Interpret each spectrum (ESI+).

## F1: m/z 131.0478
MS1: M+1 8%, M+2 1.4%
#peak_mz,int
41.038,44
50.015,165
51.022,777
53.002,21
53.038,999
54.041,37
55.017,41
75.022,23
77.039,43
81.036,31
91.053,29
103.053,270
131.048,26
The ion is C9H7O+. Possibly formed in the source. Estimated probability 0.99. Eluted at 516 s. Collision energy 20.

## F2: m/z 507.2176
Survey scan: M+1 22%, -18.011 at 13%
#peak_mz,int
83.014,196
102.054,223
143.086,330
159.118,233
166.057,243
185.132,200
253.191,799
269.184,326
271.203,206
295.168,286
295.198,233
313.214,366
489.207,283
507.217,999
Fragments with one fitting formula: 102.054 C4H8NO2+. Eluted at 517 s. Collision energy 20.

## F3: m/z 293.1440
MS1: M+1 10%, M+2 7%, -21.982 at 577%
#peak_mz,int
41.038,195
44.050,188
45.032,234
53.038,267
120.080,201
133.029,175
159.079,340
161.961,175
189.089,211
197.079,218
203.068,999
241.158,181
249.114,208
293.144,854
Tentatively the lipid FA 8:1 amide of glutamine (C13H22N2O4, [M+Na]+). This ion alone may not settle the call. Estimated probability 0.53. Eluted at 509 s. Collision energy 20.

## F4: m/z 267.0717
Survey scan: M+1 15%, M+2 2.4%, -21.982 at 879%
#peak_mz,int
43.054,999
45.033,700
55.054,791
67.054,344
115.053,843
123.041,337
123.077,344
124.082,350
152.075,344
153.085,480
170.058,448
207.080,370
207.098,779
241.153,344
The ion is C13H12N2NaO3+. This ion alone may not settle the call. Eluted at 514 s. Collision energy 20.

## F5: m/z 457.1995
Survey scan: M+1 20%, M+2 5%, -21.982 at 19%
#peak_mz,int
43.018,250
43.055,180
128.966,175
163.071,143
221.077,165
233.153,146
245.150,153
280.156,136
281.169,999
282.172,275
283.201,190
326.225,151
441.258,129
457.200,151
Losses from the precursor: C6H8O6 to 281.169. Fragments with one fitting formula: 43.018 C2H3O+. Eluted at 503 s. Collision energy 20.

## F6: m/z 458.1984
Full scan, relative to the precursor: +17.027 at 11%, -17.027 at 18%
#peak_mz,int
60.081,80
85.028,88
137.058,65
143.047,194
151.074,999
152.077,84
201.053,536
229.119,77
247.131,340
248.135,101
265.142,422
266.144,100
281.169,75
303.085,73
Ion C21H32NO10+, likely [M+NH4]+ of C21H28O10; structure open. A better scan would help confirm this. Estimated probability 0.75. Eluted at 516 s. Collision energy 20.
Structure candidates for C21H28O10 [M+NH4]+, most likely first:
  gamma-CEHC glucuronide, Cc1c(OC2OC(C(=O)O)C(O)C(O)C2O)cc2c(c1C)OC(C)(CCC(=O)O)CC2, p=0.11
  other, p=0.89

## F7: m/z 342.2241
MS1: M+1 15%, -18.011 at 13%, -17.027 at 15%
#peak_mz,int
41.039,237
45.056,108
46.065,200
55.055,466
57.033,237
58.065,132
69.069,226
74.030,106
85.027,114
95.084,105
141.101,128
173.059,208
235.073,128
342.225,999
Fragments with one fitting formula: 69.069 C5H9+, 58.065 C3H8N+, 57.033 C3H5O+, 46.065 C2H8N+, 41.039 C3H5+. Eluted at 518 s. Collision energy 20.

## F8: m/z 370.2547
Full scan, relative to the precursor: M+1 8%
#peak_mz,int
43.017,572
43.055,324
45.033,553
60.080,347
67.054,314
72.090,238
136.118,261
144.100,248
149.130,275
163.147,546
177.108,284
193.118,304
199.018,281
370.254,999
Fragments with one fitting formula: 163.147 C12H19+, 67.054 C5H7+, 45.033 C2H5O+, 43.017 C2H3O+. Eluted at 513 s. Collision energy 20.

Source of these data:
Sample origin: Homo sapiens
MS platform: Bruker TIMS tof MS
Study design: Evaluates filter aided sample preparation (FASP) as a way to isolate both protein and metabolite fractions from one urine sample. Metabolite profiles of FASP filtrate and FASP residue (concentrate) are compared with untreated raw urine by LC-MS.
Run details: extract: FASP residue (concentrate); material: urine; chromatography: Reversed phase; Bruker Intensity Solo 1.8 C18-2 (2.1 × 100 mm 1.8 μm 90 Å)
Study: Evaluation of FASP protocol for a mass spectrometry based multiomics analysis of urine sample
